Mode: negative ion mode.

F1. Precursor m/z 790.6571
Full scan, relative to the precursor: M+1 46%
112.985: 999 C2F3O2-; 148.178: 87; 149.942: 97; 255.234: 300 C16H31O2-; 259.155: 98
281.250: 340 C18H33O2-; 301.897: 195; 377.041: 97; 666.801: 116; 705.642: 107 C45H85O5- (loss of CH2F3N)
730.572: 171
ID: Tentatively the lipid Cer 44:1;O2 (C44H87NO3, [M+CF3COO]-). Another ion of the same compound would help confirm this. RT 15.9 min. Energy setting: 25.

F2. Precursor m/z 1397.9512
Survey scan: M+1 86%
78.958: 300; 152.995: 763; 209.798: 117; 218.100: 147; 227.202: 356 C14H27O2-
253.217: 871 C16H29O2-; 255.234: 999 C16H31O2-; 279.235: 315 C18H31O2-; 281.250: 864 C18H33O2-; 301.947: 333
304.739: 121; 389.210: 343 C19H34O6P-; 393.838: 129; 446.415: 114 C30H54O2-•; 803.431: 237
831.457: 254; 961.788: 120; 1397.950: 928 C77H139O17P2- (precursor)
ID: Likely formula C77H140O17P2 ([M-H]-, ion C77H139O17P2-). This scan alone may not settle the call. RT 16.7 min. Energy setting: 25.

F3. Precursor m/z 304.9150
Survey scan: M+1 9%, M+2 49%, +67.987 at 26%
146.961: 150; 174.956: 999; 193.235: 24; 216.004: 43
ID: Reads as inorganic or metal-containing ion. RT 16.2 min. Energy setting: 25.

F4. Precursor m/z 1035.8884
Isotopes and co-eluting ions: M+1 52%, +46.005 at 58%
78.958: 330; 168.043: 679 C4H11NO4P-; 255.234: 332 C16H31O2-; 281.249: 537 C18H33O2-; 283.266: 399 C18H35O2-
301.902: 67; 550.309: 42; 751.616: 515 C44H84N2O5P-; 753.630: 530 C44H86N2O5P-; 779.646: 236 C46H88N2O5P-
884.606: 40; 1035.889: 999 C62H120N2O7P- (precursor)
ID: Ion formula probably C62H120N2O7P-. Another ion of the same compound would help confirm this. RT 17.1 min. Energy setting: 25.

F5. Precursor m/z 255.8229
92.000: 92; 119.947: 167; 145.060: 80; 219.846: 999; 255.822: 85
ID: Reads as inorganic or metal-containing ion. RT 17.1 min. Energy setting: 25.

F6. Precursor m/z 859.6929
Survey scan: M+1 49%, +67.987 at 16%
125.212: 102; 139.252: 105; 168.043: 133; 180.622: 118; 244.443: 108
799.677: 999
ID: The ion is C48H96N2O8P-. RT 16.6 min. Energy setting: 25.

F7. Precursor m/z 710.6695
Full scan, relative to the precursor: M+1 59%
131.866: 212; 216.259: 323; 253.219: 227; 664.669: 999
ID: The ion is C44H88NO5-. RT 15.8 min. Energy setting: 25.

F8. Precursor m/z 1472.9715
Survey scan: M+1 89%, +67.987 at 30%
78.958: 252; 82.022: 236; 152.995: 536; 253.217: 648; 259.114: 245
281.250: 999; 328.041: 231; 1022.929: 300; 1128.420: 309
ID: Tentatively the lipid CL 74:10 (C83H142O17P2, [M-H]-). What was isolated is the M+1 isotope of that ion. RT 16.4 min. Energy setting: 25.

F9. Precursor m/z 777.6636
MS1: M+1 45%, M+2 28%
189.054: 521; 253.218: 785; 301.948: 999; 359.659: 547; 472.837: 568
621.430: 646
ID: Ion formula probably C48H89O7-. Some main peaks are unassigned, so the spectrum may be mixed. RT 16.3 min. Energy setting: 25.

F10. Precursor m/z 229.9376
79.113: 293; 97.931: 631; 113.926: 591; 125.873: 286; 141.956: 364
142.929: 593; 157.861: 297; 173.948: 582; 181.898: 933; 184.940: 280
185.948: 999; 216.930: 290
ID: Reads as inorganic or metal-containing ion. RT 17.0 min. Energy setting: 25.

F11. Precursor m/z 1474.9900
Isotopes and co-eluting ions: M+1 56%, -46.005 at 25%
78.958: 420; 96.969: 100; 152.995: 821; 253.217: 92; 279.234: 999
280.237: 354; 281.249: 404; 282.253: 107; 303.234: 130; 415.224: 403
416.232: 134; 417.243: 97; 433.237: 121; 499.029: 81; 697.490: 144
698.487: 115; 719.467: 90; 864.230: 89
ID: Ion formula probably C83H143O17P2-. What was isolated is the M+1 isotope of that ion. RT 16.1 min. Energy setting: 25.

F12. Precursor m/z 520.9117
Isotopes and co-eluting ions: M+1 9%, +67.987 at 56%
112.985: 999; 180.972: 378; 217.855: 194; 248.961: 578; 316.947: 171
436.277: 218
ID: Reads as inorganic or metal-containing ion. RT 17.2 min. Energy setting: 25.

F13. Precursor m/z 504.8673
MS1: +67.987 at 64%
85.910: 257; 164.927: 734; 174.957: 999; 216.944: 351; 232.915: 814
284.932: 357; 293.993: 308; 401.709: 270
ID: Reads as inorganic or metal-containing ion. RT 15.8 min. Energy setting: 25.

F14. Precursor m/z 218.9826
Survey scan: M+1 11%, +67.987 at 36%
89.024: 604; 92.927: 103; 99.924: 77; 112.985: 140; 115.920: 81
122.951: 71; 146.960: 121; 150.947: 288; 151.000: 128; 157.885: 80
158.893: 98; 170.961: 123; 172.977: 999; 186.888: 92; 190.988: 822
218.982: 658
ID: Reads as inorganic or metal-containing ion. RT 15.8 min. Energy setting: 25.

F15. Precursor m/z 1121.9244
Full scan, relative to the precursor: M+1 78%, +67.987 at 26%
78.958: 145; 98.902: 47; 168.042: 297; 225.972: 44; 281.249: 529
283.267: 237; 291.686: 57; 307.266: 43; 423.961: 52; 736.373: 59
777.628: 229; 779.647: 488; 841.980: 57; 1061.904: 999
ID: Mass differences fit C2H4O2 to 1061.904. RT 17.1 min. Energy setting: 25.

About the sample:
Organism: Homo sapiens
Instrument: ABI Sciex 6600 TripleTOF
Strain: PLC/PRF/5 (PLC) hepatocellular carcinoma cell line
Genotype: circLARP2 knockout
Material: Cultured cells
Run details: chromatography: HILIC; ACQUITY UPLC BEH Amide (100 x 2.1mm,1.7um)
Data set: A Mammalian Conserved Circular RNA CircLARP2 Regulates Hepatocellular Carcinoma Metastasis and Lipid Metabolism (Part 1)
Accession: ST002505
